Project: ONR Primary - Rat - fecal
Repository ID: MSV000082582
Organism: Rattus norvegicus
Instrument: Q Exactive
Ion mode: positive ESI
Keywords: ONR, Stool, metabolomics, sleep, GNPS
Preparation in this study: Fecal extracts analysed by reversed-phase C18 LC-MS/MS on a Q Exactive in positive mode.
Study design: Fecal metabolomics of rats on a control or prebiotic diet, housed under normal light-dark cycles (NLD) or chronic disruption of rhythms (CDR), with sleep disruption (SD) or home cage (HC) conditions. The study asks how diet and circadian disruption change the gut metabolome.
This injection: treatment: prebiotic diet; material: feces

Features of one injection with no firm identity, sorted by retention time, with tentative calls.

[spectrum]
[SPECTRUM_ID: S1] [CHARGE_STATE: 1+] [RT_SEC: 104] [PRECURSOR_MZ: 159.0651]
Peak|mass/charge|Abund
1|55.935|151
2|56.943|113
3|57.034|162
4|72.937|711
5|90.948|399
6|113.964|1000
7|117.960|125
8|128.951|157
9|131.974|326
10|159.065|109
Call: Tentative composition C7H11O4+. The call may need more than this one scan. Much of the strong signal is not assigned to this ion.

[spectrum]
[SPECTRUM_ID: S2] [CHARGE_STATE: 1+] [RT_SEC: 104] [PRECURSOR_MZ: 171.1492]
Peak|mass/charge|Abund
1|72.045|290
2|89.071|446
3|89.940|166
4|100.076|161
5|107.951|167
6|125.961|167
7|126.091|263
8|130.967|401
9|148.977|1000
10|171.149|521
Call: Tentative composition C9H19N2O+. Much of the strong signal is not assigned to this ion.

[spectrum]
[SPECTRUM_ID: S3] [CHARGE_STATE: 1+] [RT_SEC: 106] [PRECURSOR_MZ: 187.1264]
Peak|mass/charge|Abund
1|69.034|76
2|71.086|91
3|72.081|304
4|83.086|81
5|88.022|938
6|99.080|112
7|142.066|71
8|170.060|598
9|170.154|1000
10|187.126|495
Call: The ion is C9H19N2S+. This scan alone may not settle the call.

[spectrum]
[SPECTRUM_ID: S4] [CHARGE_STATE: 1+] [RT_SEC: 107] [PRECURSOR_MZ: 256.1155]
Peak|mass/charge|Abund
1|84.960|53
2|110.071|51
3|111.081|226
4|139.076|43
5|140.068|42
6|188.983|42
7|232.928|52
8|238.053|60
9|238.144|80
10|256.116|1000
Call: Tentative composition C10H19NNaO5+. This ion alone may not settle the call. (p = 0.59).
Peaks:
- 111.081 C7H11O+
- 139.076 C8H11O2+
- 140.068 C5H11NNaO2+
- 256.116 precursor

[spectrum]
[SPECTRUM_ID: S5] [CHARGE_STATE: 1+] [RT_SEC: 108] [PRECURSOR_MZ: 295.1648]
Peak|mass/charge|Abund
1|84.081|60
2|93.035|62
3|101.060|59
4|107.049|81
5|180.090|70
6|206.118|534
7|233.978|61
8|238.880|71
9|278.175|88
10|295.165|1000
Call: Tentative composition C15H23N2O4+. (p = 0.67).
Peaks:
- 84.081 C5H10N+
- 101.060 C5H9O2+
- 107.049 C7H7O+
- 180.090 C9H12N2O2+•
- 206.118 C12H16NO2+
- 295.165 precursor

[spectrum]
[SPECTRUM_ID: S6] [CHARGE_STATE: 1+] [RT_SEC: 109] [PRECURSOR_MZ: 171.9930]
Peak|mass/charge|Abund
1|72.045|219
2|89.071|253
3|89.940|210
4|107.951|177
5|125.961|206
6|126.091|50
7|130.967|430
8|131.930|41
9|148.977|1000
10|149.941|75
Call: Likely inorganic or metal-containing ion. (p = 0.80)

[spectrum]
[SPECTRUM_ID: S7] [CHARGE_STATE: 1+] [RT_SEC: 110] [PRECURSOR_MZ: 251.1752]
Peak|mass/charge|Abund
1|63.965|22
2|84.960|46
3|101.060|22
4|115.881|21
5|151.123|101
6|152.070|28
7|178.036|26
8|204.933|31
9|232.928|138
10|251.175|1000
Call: Small ions: 151.123 C9H15N2+, 101.060 C5H9O2+. No confident formula. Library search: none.

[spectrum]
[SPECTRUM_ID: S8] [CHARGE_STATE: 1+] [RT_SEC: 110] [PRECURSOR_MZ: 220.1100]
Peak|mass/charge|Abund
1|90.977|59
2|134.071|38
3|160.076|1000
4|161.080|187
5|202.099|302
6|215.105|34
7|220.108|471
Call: Tentative composition C11H14N3O2+. (p = 0.69).
Peaks:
- 160.076 C10H10NO+
- 202.099 C11H12N3O+
- 220.108 precursor

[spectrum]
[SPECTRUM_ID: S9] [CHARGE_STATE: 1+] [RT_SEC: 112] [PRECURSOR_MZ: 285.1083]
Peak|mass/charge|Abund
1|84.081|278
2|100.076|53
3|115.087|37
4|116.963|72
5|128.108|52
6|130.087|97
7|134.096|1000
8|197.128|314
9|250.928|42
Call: Small ions: 130.087 C6H12NO2+, 100.076 C5H10NO+, 84.081 C5H10N+. Possible markers: 84.081 (lysine or pipecolate immonium). Formula candidates: C12H17N2O6+, score 0.39. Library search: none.

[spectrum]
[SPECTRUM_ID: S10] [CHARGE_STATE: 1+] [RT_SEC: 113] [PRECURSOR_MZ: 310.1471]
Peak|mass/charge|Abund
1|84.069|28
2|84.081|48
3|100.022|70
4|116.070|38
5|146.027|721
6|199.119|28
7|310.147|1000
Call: Tentative composition C16H24NO3S+. This scan alone may not settle the call. (p = 0.69).
Chance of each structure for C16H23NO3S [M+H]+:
- CCC(C)(C)c1ccc(OCC2NC(C(=O)O)CS2)cc1 (0.17)
- Cc1ccc(C(C)(C)C)c(OCC2NC(C(=O)O)CS2)c1 (0.03)
- none of these (0.80)
Peaks:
- 84.081 C5H10N+
- 100.022 C4H6NS+
- 116.070 C5H10NO2+
- 146.027 C5H8NO2S+
- 310.147 precursor

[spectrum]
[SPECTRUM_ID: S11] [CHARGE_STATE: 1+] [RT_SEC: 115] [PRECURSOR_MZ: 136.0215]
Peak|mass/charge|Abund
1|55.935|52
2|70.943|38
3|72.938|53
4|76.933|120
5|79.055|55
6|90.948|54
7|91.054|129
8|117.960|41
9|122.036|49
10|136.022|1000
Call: Likely inorganic or metal-containing ion. (p = 0.80)

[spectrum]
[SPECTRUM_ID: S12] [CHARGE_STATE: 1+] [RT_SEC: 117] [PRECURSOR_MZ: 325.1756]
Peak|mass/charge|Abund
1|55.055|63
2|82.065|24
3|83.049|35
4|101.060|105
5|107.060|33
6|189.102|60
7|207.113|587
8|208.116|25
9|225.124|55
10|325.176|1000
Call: Tentative composition C16H25N2O5+. This scan alone may not settle the call. (p = 0.65).
Peaks:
- 55.055 C4H7+
- 82.065 C5H8N+
- 83.049 C5H7O+
- 101.060 C5H9O2+
- 107.060 C6H7N2+
- 189.102 C11H13N2O+
- 207.113 C11H15N2O2+
- 225.124 C11H17N2O3+
- 325.176 precursor

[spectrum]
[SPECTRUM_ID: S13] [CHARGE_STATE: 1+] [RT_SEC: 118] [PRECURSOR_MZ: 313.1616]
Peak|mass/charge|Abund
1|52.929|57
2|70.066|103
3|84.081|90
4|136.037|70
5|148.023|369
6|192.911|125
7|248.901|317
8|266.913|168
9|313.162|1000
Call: Small ions: 84.081 C5H10N+, 70.066 C4H8N+. Possible markers: 84.081 (lysine or pipecolate immonium), 70.066 (proline immonium). No confident formula. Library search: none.

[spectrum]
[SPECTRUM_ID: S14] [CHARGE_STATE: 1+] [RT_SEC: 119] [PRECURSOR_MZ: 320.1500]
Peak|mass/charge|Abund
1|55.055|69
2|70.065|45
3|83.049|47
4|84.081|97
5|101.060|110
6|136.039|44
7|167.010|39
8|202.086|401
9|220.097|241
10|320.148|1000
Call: Tentative composition C17H22NO5+. (p = 0.60).
Peaks:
- 55.055 C4H7+
- 70.065 C4H8N+
- 83.049 C5H7O+
- 84.081 C5H10N+
- 101.060 C5H9O2+
- 136.039 C7H6NO2+
- 202.086 C12H12NO2+
- 220.097 C12H14NO3+
- 320.148 precursor

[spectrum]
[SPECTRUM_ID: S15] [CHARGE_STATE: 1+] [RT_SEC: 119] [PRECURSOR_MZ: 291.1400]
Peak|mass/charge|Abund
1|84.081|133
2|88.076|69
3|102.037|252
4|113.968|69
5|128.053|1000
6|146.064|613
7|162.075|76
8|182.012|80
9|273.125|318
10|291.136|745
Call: Small ions: 88.076 C4H10NO+, 84.081 C5H10N+. No confident formula. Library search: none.

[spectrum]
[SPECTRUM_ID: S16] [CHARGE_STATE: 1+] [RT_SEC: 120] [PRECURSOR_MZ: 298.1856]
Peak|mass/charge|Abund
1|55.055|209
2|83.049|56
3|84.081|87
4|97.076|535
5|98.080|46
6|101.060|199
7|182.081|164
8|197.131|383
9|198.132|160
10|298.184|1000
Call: Small ions: 101.060 C5H9O2+, 97.076 C5H9N2+, 84.081 C5H10N+, 83.049 C5H7O+, 55.055 C4H7+. Possible markers: 84.081 (lysine or pipecolate immonium). No confident formula. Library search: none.

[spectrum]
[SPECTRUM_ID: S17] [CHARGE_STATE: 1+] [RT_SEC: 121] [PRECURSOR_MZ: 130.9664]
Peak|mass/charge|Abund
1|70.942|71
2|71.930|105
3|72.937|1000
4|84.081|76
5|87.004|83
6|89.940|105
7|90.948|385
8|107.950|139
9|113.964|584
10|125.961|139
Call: Likely inorganic or metal-containing ion. (p = 0.80)

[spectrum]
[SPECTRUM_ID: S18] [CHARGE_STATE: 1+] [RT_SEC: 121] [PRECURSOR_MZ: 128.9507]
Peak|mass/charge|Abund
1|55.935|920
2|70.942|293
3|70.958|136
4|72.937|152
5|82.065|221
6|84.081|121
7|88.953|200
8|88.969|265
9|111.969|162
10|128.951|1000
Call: Likely inorganic or metal-containing ion. (p = 0.80)

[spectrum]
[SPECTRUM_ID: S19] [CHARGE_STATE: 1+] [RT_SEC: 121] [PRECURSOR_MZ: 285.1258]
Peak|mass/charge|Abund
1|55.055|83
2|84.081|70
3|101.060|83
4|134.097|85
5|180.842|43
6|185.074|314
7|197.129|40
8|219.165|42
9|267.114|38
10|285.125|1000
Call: Tentative composition C13H21N2O3S+. (p = 0.64).
Peaks:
- 55.055 C4H7+
- 84.081 C5H10N+
- 101.060 C5H9O2+
- 134.097 C9H12N+
- 185.074 C8H13N2OS+
- 197.129 C10H17N2O2+
- 285.125 precursor

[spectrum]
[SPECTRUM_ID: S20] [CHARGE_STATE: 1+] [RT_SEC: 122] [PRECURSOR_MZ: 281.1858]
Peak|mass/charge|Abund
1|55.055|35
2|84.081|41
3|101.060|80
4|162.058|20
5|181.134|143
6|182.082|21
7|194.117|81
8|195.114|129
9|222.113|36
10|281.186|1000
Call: Tentative composition C15H25N2O3+. (p = 0.51).
Peaks:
- 55.055 C4H7+
- 84.081 C5H10N+
- 101.060 C5H9O2+
- 181.134 C10H17N2O+
- 182.082 C9H12NO3+
- 194.117 C11H16NO2+
- 195.114 C10H15N2O2+
- 222.113 C12H16NO3+
- 281.186 precursor

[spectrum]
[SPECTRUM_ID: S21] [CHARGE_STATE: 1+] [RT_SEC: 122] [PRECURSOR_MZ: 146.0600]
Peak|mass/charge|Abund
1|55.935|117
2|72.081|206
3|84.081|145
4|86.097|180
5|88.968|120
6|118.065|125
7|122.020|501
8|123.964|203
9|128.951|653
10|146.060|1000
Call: Tentative composition C9H8NO+. Much of the strong signal is not assigned to this ion.

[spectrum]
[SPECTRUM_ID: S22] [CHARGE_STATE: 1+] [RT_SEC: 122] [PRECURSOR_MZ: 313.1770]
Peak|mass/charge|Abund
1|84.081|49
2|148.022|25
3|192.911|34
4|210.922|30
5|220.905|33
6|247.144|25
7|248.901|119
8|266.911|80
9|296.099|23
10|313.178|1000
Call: Small ions: 84.081 C5H10N+. Possible markers: 84.081 (lysine or pipecolate immonium). No confident formula. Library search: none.

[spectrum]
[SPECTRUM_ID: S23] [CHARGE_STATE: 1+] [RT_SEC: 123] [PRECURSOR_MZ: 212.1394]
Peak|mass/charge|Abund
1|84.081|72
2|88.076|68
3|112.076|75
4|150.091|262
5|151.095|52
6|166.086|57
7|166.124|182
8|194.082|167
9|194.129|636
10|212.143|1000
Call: Neutral losses: H2O to 194.129. Formula candidates: C10H18N3O2+, score 0.88. Top candidate: [M+H]+ of C10H17N3O2. Assuming C10H18N3O2+: fragments: 194.129 C10H16N3O+, 166.086 C9H12NO2+, 150.091 C9H12NO+, 112.076 C6H10NO+, 88.076 C4H10NO+, 84.081 C5H10N+. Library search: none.

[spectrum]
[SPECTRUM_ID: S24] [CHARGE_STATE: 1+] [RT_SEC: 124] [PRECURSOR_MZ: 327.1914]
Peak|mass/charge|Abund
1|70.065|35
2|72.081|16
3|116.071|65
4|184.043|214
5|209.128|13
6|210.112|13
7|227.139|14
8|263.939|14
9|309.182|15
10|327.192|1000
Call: Tentative composition C16H27N2O5+. The call may need more than this one scan.

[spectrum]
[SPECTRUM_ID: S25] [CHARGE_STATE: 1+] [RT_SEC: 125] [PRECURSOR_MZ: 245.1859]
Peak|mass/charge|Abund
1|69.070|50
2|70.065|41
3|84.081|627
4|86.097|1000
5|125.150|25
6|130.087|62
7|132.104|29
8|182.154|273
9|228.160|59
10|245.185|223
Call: Tentatively Leucylleucine, CC(C)CC(N)C(=O)NC(CC(C)C)C(=O)O or a related isomer (C12H24N2O3, [M+H]+). (p = 0.66).
Chance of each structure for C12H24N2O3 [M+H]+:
- Leucylleucine, CC(C)CC(N)C(=O)NC(CC(C)C)C(=O)O (0.06)
- Isoleucylisoleucine, CCC(C)C(N)C(=O)NC(C(=O)O)C(C)CC (0.06)
- H-Leu-Ile-OH, CCC(C)C(NC(=O)C(N)CC(C)C)C(=O)O (0.06)
- H-Ile-Leu-OH, CCC(C)C(N)C(=O)NC(CC(C)C)C(=O)O (0.03)
- none of these (0.79)
Peaks:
- 69.070 C5H9+
- 70.065 C4H8N+
- 84.081 C5H10N+
- 86.097 C5H12N+
- 130.087 C6H12NO2+
- 182.154 C11H20NO+
- 228.160 C12H22NO3+
- 245.185 precursor

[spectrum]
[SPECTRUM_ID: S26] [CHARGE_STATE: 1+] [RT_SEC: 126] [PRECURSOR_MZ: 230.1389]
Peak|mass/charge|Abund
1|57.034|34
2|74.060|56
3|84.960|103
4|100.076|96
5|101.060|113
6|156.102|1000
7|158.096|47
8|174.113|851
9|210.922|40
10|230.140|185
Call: Tentative composition C11H20NO4+. The call may need more than this one scan. (p = 0.62).
Peaks:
- 74.060 C3H8NO+
- 100.076 C5H10NO+
- 101.060 C5H9O2+
- 156.102 C8H14NO2+
- 158.096 C11H12N+
- 174.113 C8H16NO3+
- 230.140 precursor

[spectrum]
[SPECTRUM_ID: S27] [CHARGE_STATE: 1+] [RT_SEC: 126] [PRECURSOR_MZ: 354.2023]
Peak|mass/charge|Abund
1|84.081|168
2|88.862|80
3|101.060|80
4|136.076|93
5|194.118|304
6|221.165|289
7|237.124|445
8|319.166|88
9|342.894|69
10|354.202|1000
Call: Neutral losses: H2O + NH3 to 319.166. Formula candidates: C17H28N3O5+, score 0.70. Top candidate: [M+H]+ of C17H27N3O5. Assuming C17H28N3O5+: fragments: 319.166 C17H23N2O4+, 237.124 C12H17N2O3+, 221.165 C13H21N2O+, 194.118 C11H16NO2+, 136.076 C8H10NO+, 101.060 C5H9O2+, 84.081 C5H10N+. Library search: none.

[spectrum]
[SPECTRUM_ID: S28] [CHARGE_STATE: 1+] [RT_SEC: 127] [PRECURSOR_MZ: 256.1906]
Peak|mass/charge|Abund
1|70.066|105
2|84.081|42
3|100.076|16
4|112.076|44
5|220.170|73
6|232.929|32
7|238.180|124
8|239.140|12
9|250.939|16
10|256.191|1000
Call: Ion C14H26NO3+, likely [M+H]+ of C14H25NO3; structure open. This scan alone may not settle the call. (p = 0.82).
Peaks:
- 70.066 C4H8N+
- 84.081 C5H10N+
- 100.076 C5H10NO+
- 112.076 C6H10NO+
- 220.170 C14H22NO+
- 238.180 C14H24NO2+
- 256.191 precursor

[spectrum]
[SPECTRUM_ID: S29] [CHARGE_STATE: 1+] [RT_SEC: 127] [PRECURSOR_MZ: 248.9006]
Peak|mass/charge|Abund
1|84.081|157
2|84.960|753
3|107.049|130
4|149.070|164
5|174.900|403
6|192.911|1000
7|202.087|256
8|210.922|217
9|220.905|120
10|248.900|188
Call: Likely inorganic or metal-containing ion. (p = 0.80)

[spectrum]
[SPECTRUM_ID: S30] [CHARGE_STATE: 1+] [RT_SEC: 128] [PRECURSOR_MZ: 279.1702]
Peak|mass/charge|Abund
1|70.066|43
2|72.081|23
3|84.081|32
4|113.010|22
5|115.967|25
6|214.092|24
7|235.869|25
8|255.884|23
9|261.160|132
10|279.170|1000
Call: Tentative composition C15H23N2O3+. (p = 0.90).
Peaks:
- 70.066 C4H8N+
- 72.081 C4H10N+
- 84.081 C5H10N+
- 261.160 C15H21N2O2+
- 279.170 precursor

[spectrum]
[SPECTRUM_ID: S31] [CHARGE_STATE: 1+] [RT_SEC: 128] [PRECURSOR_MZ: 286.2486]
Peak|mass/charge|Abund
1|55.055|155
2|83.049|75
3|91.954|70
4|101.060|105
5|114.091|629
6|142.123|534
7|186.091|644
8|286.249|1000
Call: Small ions: 142.123 C8H16NO+, 114.091 C6H12NO+, 101.060 C5H9O2+, 83.049 C5H7O+, 55.055 C4H7+. No confident formula. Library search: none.

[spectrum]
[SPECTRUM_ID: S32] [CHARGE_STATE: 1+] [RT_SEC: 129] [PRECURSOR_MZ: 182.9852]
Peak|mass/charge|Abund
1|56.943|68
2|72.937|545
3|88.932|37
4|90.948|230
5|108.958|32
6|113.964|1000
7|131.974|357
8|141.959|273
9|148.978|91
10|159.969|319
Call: Likely inorganic or metal-containing ion. (p = 0.80)

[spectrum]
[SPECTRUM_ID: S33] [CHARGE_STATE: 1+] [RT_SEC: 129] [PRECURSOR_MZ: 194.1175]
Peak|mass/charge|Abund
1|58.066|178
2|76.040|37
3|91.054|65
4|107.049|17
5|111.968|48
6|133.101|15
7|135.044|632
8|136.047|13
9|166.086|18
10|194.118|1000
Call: Tentatively (4-carboxyphenyl)methyl-trimethylazanium, C[N+](C)(C)Cc1ccc(C(=O)O)cc1 or a related isomer (C11H16NO2, [M]+). (p = 0.52).
Chance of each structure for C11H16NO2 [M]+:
- (4-carboxyphenyl)methyl-trimethylazanium, C[N+](C)(C)Cc1ccc(C(=O)O)cc1 (0.48)
- (3-carboxyphenyl)methyl-trimethylazanium, C[N+](C)(C)Cc1cccc(C(=O)O)c1 (0.06)
- none of these (0.46)
Peaks:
- 58.066 C3H8N+
- 76.040 C2H6NO2+
- 91.054 C7H7+
- 135.044 C8H7O2+
- 194.118 precursor

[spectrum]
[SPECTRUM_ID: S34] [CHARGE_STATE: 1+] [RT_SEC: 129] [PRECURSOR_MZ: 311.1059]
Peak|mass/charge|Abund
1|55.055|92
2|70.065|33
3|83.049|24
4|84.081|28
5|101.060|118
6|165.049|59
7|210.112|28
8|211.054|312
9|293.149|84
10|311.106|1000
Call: Neutral losses: C6H10O4 to 165.049. Formula candidates: C14H19N2O4S+, score 0.52. Top candidate: [M+H]+ of C14H18N2O4S. Assuming C14H19N2O4S+: fragments: 211.054 C9H11N2O2S+, 165.049 C8H9N2S+, 101.060 C5H9O2+, 84.081 C5H10N+, 83.049 C5H7O+, 70.065 C4H8N+, 55.055 C4H7+. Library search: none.
